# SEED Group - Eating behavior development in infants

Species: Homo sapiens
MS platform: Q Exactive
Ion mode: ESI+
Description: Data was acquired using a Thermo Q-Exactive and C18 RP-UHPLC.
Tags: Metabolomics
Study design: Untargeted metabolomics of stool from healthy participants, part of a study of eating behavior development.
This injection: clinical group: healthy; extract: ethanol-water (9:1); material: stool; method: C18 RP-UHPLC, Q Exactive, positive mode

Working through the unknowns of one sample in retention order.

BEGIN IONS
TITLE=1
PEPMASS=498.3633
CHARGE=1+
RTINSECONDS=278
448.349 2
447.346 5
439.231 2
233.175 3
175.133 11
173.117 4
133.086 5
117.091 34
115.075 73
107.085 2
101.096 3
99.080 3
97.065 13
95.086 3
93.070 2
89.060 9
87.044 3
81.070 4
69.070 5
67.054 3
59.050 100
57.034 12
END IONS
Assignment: Fragments: 117.091 C6H13O2+, 115.075 C6H11O2+, 97.065 C6H9O+, 59.050 C3H7O+. Likely formula C24H48O9 ([M+NH4]+, ion C24H52NO9+). Likely class: Organooxygen compounds.

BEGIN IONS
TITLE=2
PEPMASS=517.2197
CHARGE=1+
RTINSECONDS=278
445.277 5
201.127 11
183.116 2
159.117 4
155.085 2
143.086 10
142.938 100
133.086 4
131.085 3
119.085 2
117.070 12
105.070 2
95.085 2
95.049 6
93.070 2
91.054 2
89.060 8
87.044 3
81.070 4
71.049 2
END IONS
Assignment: Small ions: 143.086 C11H11+, 117.070 C9H9+, 95.049 C6H7O+, 89.060 C4H9O2+. Formula: undetermined. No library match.

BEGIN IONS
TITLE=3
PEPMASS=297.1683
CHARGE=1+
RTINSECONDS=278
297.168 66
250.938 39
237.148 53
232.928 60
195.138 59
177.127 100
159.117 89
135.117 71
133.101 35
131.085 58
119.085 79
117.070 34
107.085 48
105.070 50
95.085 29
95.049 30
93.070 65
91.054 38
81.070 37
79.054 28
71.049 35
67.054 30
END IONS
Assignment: Mass differences fit C2H4O2 to 237.148, C6H10O5 to 135.117. Small ions: 159.117 C12H15+, 135.117 C10H15+, 131.085 C10H11+, 119.085 C9H11+, 107.085 C8H11+, 105.070 C8H9+, 93.070 C7H9+, 91.054 C7H7+. Possible markers: 91.054 (benzyl or tropylium). Formula: undetermined. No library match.

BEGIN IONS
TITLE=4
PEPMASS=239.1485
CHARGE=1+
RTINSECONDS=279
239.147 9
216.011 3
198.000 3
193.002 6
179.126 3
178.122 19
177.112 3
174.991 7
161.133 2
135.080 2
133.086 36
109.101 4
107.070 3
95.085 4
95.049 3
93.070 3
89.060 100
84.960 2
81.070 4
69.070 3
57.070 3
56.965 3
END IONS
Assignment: Fragments: 95.085 C7H11+, 89.060 C4H9O2+. [M+H]+ of C10H22O6; best candidate, uncertain: pentaethylene glycol, OCCOCCOCCOCCOCCO.
Possible structures for C10H22O6 [M+H]+ (probability): pentaethylene glycol, OCCOCCOCCOCCOCCO, p=0.52 | 4-[2-[2-(2-hydroxyethoxy)ethoxy]ethoxy]butane-1,3-diol, OCCOCCOCCOCC(O)CCO, p=0.04 | 2-[2-[1-[2-(2-hydroxyethoxy)ethoxy]ethoxy]ethoxy]ethanol, CC(OCCOCCO)OCCOCCO, p=0.04 | something else, p=0.40

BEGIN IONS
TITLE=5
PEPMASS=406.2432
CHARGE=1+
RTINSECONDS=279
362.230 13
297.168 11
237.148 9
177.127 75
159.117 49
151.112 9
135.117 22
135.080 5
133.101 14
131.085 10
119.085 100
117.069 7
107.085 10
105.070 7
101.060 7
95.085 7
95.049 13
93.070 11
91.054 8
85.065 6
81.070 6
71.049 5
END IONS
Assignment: Likely formula C19H32O8 ([M+NH4]+, ion C19H36NO8+). This scan alone may not settle the call.

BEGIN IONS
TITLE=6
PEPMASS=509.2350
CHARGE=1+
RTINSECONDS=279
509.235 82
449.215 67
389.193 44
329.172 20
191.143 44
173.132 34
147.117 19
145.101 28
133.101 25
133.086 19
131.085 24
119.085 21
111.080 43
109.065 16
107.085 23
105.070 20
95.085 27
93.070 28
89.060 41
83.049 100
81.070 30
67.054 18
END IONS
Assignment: Mass differences fit C2H4O2 to 449.215, C6H12O6 to 329.172. Ion formula probably C24H38NaO10+. This ion alone may not settle the call.

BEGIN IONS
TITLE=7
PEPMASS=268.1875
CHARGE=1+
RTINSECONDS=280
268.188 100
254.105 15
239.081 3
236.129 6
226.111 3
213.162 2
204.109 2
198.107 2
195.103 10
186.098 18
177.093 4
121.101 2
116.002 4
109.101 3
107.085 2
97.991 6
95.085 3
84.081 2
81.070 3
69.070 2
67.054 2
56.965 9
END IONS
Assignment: The ion is C13H27NNaO3+. This ion alone may not settle the call.

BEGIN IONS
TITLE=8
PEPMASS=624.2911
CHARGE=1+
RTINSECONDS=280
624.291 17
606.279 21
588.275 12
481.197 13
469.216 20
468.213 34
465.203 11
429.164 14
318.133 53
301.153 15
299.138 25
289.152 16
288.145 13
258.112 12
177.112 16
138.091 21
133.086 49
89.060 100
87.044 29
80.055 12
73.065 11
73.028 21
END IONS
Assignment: Mass differences fit H2O to 606.279. Small ions: 138.091 C8H12NO+, 89.060 C4H9O2+, 87.044 C4H7O2+, 73.065 C4H9O+, 73.028 C3H5O2+. Possible markers: 89.060 (polyethylene glycol unit). Candidate ion formulas, none certain: C33H42N3O9+ (score 0.29, explains 93%). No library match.
